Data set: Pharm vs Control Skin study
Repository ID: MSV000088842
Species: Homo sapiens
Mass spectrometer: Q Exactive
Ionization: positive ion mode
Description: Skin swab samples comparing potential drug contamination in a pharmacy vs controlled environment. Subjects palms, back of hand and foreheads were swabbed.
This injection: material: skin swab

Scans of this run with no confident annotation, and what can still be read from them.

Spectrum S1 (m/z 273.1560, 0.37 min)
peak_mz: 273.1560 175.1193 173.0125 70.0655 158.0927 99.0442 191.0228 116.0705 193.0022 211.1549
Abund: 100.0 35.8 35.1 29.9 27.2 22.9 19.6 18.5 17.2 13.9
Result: Ion C11H21N4O4+, likely [M+H]+ of C11H20N4O4; structure open. Class: Carboxylic acids and derivatives.
Peaks:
  m/z 70.0655 C4H8N+
  m/z 99.0442 C5H7O2+ loss of C6H14N4O2
  m/z 116.0705 C5H10NO2+ loss of C6H11N3O2
  m/z 158.0927 C6H12N3O2+ loss of C5H9NO2
  m/z 175.1193 C6H15N4O2+ loss of C5H6O2
  m/z 211.1549 C10H19N4O+ loss of CH2O3
  m/z 273.1560 precursor
Structure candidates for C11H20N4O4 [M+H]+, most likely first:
  CC(=O)CCC(=O)NC(CCCNC(=N)N)C(=O)O (in silico), p=0.12
  other, p=0.88

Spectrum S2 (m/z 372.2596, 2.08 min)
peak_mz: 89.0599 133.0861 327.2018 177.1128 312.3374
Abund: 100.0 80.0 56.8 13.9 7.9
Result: Ion C16H38NO8+, likely [M+NH4]+ of C16H34O8; structure open. Class: Organooxygen compounds.
Peaks:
  m/z 89.0599 C4H9O2+
  m/z 133.0861 C6H13O3+
  m/z 177.1128 C8H17O4+ loss of C8H21NO4
  m/z 327.2018 C14H31O8+ loss of C2H7N
Structure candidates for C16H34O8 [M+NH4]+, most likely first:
  CCOCCOCCOCCOCCOCCOCCOCCO, p=0.48
  other, p=0.52

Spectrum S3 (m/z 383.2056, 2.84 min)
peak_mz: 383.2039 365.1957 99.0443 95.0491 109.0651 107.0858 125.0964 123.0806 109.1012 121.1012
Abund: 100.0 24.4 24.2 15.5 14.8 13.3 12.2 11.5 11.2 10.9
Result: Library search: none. Tentative formulas, best first: C14H32N4O6P+ (score 0.13, explains 96%); C19H28N4NaO3+ (score 0.09, explains 96%). Neutral losses: H2O to 365.1957. Low-mass fragments fit 125.0964 C8H13O+, 123.0806 C8H11O+, 121.1012 C9H13+, 109.1012 C8H13+, 109.0651 C7H9O+, 107.0858 C8H11+, 99.0443 C5H7O2+, 95.0491 C6H7O+.

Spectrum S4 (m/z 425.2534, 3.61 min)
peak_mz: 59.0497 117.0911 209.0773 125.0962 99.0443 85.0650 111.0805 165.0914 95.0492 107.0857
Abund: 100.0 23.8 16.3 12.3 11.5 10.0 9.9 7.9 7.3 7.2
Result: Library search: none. Tentative formulas, best first: C23H37O7+ (score 0.61, explains 90%). Under C23H37O7+: peaks explained: 165.0914 C10H13O2+, 125.0962 C8H13O+, 117.0911 C6H13O2+, 111.0805 C7H11O+, 107.0857 C8H11+, 99.0443 C5H7O2+, 95.0492 C6H7O+, 85.0650 C5H9O+, 59.0497 C3H7O+.

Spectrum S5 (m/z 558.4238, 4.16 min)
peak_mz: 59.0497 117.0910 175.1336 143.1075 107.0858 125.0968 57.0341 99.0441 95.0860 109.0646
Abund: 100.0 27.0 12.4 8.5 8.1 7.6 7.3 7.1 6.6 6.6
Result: [M+NH4]+ of C27H56O10, probably PPG (9), CC(O)COC(C)COC(C)COC(C)COC(C)COC(C)COC(C)COC(C)COC(C)CO. Class: Organooxygen compounds.
Peaks:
  m/z 57.0341 C3H5O+
  m/z 59.0497 C3H7O+
  m/z 95.0860 C7H11+
  m/z 99.0441 C5H7O2+
  m/z 107.0858 C8H11+
  m/z 109.0646 C7H9O+
  m/z 117.0910 C6H13O2+
  m/z 125.0968 C8H13O+
  m/z 143.1075 C8H15O2+
  m/z 175.1336 C9H19O3+
Structure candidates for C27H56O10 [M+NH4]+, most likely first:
  PPG (9), CC(O)COC(C)COC(C)COC(C)COC(C)COC(C)COC(C)COC(C)COC(C)CO, p=0.87
  other, p=0.13

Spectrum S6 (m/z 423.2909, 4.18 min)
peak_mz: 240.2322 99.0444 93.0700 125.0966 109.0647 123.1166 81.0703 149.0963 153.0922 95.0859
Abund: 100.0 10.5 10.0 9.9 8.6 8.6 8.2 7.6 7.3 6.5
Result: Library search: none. No confident formula. Low-mass fragments fit 149.0963 C10H13O+, 125.0966 C8H13O+, 123.1166 C9H15+, 109.0647 C7H9O+, 99.0444 C5H7O2+, 95.0859 C7H11+, 93.0700 C7H9+, 81.0703 C6H9+.

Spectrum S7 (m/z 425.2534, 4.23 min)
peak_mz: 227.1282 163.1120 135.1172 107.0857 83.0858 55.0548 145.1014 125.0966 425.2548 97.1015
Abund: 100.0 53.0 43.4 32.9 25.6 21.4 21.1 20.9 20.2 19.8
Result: Ion C23H37O7+, likely [M+H]+ of C23H36O7; structure open.
Peaks:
  m/z 55.0548 C4H7+
  m/z 83.0858 C6H11+
  m/z 97.1015 C7H13+
  m/z 107.0857 C8H11+
  m/z 125.0966 C8H13O+
  m/z 135.1172 C10H15+
  m/z 145.1014 C11H13+
  m/z 163.1120 C11H15O+
  m/z 227.1282 C12H19O4+ loss of C11H18O3
  m/z 425.2548 precursor

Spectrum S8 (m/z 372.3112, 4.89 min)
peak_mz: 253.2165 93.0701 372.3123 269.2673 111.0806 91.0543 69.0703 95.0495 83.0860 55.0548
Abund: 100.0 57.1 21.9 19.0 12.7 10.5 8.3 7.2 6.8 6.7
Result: Best ion formula, uncertain: C21H42NO4+.
Peaks:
  m/z 55.0548 C4H7+
  m/z 69.0703 C5H9+
  m/z 83.0860 C6H11+
  m/z 91.0543 C7H7+
  m/z 93.0701 C7H9+
  m/z 95.0495 C6H7O+
  m/z 111.0806 C7H11O+
  m/z 253.2165 C16H29O2+ loss of C5H13NO2
  m/z 372.3123 precursor
